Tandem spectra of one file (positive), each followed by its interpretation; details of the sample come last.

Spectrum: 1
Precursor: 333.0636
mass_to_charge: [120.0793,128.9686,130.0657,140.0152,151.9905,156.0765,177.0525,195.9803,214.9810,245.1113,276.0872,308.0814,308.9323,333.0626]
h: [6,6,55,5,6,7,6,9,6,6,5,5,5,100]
label: ["C6H11NNa+",null,"C9H8N+",null,null,"C6H10N3O2+","C8H10NaO3+",null,null,null,null,null,null,"C12H14N4NaO4S+ precursor"]
-> [M+Na]+ of C12H14N4O4S; probably Sulfadimethoxine, COc1cc(NS(=O)(=O)c2ccc(N)cc2)nc(OC)n1 or a near isomer. Another ion of the same compound would help confirm this. Confidence 0.75. tR 3.4 min.

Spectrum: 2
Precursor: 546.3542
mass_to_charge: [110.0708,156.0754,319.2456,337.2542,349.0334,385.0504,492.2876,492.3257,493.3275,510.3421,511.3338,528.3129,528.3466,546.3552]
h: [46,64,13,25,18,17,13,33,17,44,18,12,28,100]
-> Ion formula C30H48N3O6+; adduct and structure open. tR 3.4 min.

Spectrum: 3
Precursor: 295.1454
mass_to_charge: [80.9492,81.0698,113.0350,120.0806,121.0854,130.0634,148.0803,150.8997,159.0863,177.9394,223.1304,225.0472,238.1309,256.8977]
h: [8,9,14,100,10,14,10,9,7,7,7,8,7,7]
label: [null,"C6H9+","C4H5N2O2+","C8H10N+",null,null,null,null,null,null,null,null,null,null]
-> Ion formula probably C18H19N2O2+. Confidence 0.53. tR 3.5 min.

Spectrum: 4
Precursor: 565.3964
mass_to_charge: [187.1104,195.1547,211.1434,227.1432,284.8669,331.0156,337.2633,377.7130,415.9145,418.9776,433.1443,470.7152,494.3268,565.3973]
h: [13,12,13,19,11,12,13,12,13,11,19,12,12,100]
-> Ion formula C30H53N4O6+; adduct and structure open. This scan alone may not settle the call. tR 3.5 min.

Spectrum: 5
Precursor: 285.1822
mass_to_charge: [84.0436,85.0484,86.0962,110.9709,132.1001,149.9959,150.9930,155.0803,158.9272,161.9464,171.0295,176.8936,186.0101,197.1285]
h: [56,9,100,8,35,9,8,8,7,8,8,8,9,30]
label: ["C4H6NO+",null,"C5H12N+",null,null,null,null,null,null,null,null,null,null,"C10H17N2O2+ loss of C4H8O2"]
-> Likely formula C14H24N2O4 ([M+H]+, ion C14H25N2O4+). This scan alone may not settle the call. Confidence 0.75. tR 3.5 min.

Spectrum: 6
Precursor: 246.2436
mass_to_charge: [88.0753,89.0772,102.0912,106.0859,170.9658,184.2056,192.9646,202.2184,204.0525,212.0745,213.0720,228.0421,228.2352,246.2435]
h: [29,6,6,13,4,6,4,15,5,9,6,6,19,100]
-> Ion formula C14H32NO2+; adduct and structure open. tR 3.6 min.

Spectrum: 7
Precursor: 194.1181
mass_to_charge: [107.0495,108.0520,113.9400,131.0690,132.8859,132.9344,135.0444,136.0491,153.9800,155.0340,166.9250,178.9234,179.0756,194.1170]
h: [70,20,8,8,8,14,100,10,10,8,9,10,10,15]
label: ["C7H7O+ loss of C4H9NO",null,null,null,null,null,"C8H7O2+ loss of C3H9N",null,null,null,null,null,null,"C11H16NO2+ precursor"]
-> Ion formula C11H16NO2+; adduct and structure open. This scan alone may not settle the call. Confidence 0.98. tR 3.7 min.

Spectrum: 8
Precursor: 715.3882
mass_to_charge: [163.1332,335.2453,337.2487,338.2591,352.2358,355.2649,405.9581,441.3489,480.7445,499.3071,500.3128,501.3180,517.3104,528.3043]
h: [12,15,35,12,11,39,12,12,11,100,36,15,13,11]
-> Ion formula probably C36H59O14+. Another ion of the same compound would help confirm this. tR 3.8 min.

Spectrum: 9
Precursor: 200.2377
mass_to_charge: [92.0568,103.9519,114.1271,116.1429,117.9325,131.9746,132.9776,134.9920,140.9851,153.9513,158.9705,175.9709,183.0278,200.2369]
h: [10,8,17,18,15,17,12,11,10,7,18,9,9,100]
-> Ion formula probably C13H30N+. tR 3.8 min.

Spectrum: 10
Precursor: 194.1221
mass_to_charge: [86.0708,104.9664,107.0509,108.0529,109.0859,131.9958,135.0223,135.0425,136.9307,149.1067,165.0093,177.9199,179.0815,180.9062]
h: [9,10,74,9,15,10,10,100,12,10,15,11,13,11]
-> Formula: undetermined. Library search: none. tR 3.9 min.

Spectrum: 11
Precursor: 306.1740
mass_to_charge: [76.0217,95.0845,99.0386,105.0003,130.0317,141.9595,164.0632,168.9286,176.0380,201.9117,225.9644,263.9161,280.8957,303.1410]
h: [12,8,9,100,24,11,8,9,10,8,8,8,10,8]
label: ["C2H6NS+",null,null,"C3H5O2S+","C5H8NOS+",null,null,null,"C6H10NO3S+",null,null,null,null,null]
-> Ion formula probably C14H28NO4S+. Confidence 0.57. tR 3.9 min.
Possible structures for C14H24O4S [M+NH4]+ (probability): 14% CC1CCC(C(C)C)C(OC(=O)C2OC(O)CS2)C1; 86% other

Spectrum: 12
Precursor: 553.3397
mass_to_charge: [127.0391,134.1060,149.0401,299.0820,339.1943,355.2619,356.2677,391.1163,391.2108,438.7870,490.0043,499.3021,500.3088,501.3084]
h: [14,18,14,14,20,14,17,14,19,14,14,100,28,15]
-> Ion formula C30H49O9+; adduct and structure open. This scan alone may not settle the call. tR 4.0 min.

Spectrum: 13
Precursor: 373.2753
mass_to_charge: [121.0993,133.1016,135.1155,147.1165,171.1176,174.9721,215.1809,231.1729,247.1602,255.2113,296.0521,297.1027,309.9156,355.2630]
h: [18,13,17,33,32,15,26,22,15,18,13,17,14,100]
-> Ion formula C24H37O3+; adduct and structure open. tR 4.0 min.

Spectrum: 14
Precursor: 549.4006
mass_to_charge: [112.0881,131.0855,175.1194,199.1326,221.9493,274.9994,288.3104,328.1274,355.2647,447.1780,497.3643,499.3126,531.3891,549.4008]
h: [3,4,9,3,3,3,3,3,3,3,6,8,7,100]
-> Ion formula C30H53N4O5+; adduct and structure open. This scan alone may not settle the call. tR 4.0 min.

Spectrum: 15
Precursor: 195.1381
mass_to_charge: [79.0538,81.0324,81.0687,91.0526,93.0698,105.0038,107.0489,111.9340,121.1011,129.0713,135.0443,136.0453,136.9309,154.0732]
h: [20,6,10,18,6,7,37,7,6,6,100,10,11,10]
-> Ion formula C12H19O2+; adduct and structure open. Much of the strong signal is not assigned to this ion. tR 4.1 min.

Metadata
Sample origin: Bifidobacterium breve
Acquired on: maXis
Time: 72 h anaerobic incubation
Strain: Bifidobacterium breve EX336960VC19
Material: bacterial culture
Method: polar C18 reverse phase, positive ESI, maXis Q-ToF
Extract: methanol
Medium: fecal culture medium with bile salts
Title: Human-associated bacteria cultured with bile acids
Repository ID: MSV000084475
